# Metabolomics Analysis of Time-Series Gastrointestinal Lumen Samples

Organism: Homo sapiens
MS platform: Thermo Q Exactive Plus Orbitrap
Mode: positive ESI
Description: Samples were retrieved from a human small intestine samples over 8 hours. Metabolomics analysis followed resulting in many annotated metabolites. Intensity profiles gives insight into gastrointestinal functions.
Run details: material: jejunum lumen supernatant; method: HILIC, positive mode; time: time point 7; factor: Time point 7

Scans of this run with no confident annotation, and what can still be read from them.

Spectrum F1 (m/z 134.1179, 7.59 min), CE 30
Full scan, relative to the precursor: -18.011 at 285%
72.0810 = 100 "C4H10N+ (C2H6O2 lost)" / 73.3919 = 5 / 108.1006 = 5
-> Composition C6H16NO2+; not identified further. A better scan would help confirm this.

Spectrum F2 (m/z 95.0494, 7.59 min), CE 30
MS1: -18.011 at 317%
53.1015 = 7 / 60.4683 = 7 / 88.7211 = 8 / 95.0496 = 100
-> Composition C6H7O+; not identified further. A better scan would help confirm this.

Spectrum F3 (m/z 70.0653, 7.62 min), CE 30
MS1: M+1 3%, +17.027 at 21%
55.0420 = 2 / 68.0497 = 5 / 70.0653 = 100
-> Composition C4H8N+; not identified further.

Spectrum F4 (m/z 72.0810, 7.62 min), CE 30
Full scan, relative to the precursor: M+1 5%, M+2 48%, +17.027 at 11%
55.0546 = 52 "C4H7+ (NH3 lost)" / 57.0577 = 17 / 64.0705 = 1 / 72.0810 = 100 "precursor"
-> Composition C4H10N+; not identified further.

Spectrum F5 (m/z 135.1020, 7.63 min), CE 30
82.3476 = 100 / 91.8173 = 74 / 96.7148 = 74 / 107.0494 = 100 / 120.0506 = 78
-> Composition C6H15O3+; not identified further. A better scan would help confirm this. Some main peaks are unassigned, so the spectrum may be mixed.

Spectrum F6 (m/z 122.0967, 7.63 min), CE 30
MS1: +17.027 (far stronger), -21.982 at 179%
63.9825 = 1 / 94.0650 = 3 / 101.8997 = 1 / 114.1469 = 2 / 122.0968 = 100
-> Likely formula C8H11N ([M+H]+, ion C8H12N+).

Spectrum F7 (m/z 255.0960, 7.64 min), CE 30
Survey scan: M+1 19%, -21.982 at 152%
69.0139 = 2 / 98.8962 = 2 / 123.0556 = 51 "C6H7N2O+ (C3H9NaO4 lost)" / 142.0480 = 39 "C4H9NNaO3+ (C5H7NO2 lost)" / 154.0480 = 21 "C5H9NNaO3+ (C4H7NO2 lost)" / 193.0941 = 8 / 237.0853 = 4 "C9H14N2NaO4+ (H2O lost)" / 255.0959 = 100 "precursor"
-> Likely formula C9H16N2O5 ([M+Na]+, ion C9H16N2NaO5+). Likely class: Carboxylic acids and derivatives. A better scan would help confirm this.
Possible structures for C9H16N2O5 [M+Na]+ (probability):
  Hydroxyprolyl-Threonine, CC(O)C(NC(=O)C1CC(O)CN1)C(=O)O 0.21
  2-[[(2S)-2-acetamidopropanoyl]amino]-3-hydroxybutanoic acid, CC(=O)NC(C)C(=O)NC(C(=O)O)C(C)O (in silico) 0.05
  not listed 0.74

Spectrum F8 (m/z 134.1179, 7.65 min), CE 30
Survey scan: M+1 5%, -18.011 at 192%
57.4846 = 7 / 72.0810 = 100 "C4H10N+ (C2H6O2 lost)" / 81.5270 = 4 / 134.1183 = 7 "precursor"
-> Likely formula C6H15NO2 ([M+H]+, ion C6H16NO2+). A better scan would help confirm this.

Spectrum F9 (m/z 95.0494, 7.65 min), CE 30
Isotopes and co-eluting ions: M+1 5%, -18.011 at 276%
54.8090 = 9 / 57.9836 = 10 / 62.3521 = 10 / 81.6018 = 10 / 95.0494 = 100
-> Best ion formula, uncertain: C6H7O+. A better scan would help confirm this.

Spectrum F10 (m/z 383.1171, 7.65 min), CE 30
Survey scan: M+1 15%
67.1400 = 2 / 81.4701 = 2 / 103.6959 = 1 / 103.8006 = 2 / 203.0533 = 100 "C6H12NaO6+ (C6H12O6 lost)" / 256.6352 = 2 / 277.6012 = 2 / 323.6842 = 2
-> Best ion formula, uncertain: C12H24NaO12+. A better scan would help confirm this.

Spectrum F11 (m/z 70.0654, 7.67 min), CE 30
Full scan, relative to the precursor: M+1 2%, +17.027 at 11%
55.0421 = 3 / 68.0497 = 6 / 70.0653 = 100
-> Composition C4H8N+; not identified further.

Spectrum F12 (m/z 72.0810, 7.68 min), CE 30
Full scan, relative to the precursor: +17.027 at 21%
55.0546 = 45 "C4H7+ (NH3 lost)" / 56.0498 = 1 / 57.0577 = 14 / 72.0810 = 100 "precursor"
-> Best ion formula, uncertain: C4H10N+.

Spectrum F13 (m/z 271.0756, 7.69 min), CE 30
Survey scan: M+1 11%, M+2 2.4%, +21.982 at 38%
140.0168 = 100 "C6H6NOS+ (C5H9NO3 lost)" / 166.0322 = 8 "C8H8NOS+ (C3H7NO3 lost)" / 182.0275 = 90 "C8H8NO2S+ (C3H7NO2 lost)" / 208.0433 = 50 "C10H10NO2S+ (CH5NO2 lost)" / 225.0701 = 12 "C10H13N2O2S+ (CH2O2 lost)" / 254.0486 = 11 "C11H12NO4S+ (NH3 lost)" / 271.0757 = 16 "precursor"
-> [M+H]+ of C11H14N2O4S, probably 3-(Cystein-S-yl)paracetamol, CC(=O)Nc1ccc(O)c(SCC(N)C(=O)O)c1. Likely class: Carboxylic acids and derivatives.
Possible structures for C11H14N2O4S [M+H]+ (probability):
  3-(Cystein-S-yl)paracetamol, CC(=O)Nc1ccc(O)c(SCC(N)C(=O)O)c1 0.74
  CC(=O)Nc1ccc(O)cc1SCC(N)C(=O)O 0.04
  not listed 0.22

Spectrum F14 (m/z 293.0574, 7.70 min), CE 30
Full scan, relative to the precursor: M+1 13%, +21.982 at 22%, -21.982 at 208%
69.0582 = 1 / 204.0094 = 38 "C8H7NNaO2S+ (C3H7NO2 lost)" / 232.0417 = 2 / 248.0358 = 100 "C10H11NNaO3S+ (CH3NO lost)" / 276.0313 = 5 "C11H11NNaO4S+ (NH3 lost)" / 293.0575 = 84 "precursor"
-> [M+Na]+ of C11H14N2O4S, probably 3-(Cystein-S-yl)paracetamol, CC(=O)Nc1ccc(O)c(SCC(N)C(=O)O)c1.
Possible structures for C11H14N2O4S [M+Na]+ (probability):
  3-(Cystein-S-yl)paracetamol, CC(=O)Nc1ccc(O)c(SCC(N)C(=O)O)c1 0.75
  not listed 0.25

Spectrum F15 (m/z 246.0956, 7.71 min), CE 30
60.9742 = 1 / 228.0846 = 5 "C8H15NNaO5+ (H2O lost)" / 246.0956 = 100 "precursor"
-> Best ion formula, uncertain: C8H17NNaO6+. A better scan would help confirm this.
Possible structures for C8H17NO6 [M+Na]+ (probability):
  N-(1,3,4,5,6-pentahydroxyhexan-2-yl)acetamide, CC(=O)NC(CO)C(O)C(O)C(O)CO 0.29
  not listed 0.71

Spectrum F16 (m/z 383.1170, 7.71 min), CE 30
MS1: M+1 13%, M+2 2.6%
203.0533 = 100 "C6H12NaO6+ (C6H12O6 lost)" / 272.9922 = 1 / 318.9514 = 2 / 383.1119 = 2
-> Best ion formula, uncertain: C12H24NaO12+. A better scan would help confirm this.

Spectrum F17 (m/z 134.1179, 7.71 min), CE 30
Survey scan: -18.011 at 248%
68.6416 = 4 / 69.8693 = 4 / 72.0810 = 100 "C4H10N+ (C2H6O2 lost)" / 77.7280 = 4
-> Likely formula C6H15NO2 ([M+H]+, ion C6H16NO2+). A better scan would help confirm this.

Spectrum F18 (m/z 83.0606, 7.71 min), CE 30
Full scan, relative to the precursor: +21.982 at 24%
56.0499 = 2 "C3H6N+ (HCN lost)" / 77.0392 = 1 / 83.0606 = 100 "precursor"
-> Likely formula C4H6N2 ([M+H]+, ion C4H7N2+). A better scan would help confirm this.
Possible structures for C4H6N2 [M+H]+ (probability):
  Fomepizole, Cc1cn[nH]c1 0.29
  2-Methylimidazole, Cc1ncc[nH]1 0.08
  1-Methylimidazole, Cn1ccnc1 0.07
  not listed 0.56

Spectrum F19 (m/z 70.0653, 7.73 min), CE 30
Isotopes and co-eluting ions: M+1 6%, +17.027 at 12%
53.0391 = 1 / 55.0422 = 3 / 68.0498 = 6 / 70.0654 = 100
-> Composition C4H8N+; not identified further.
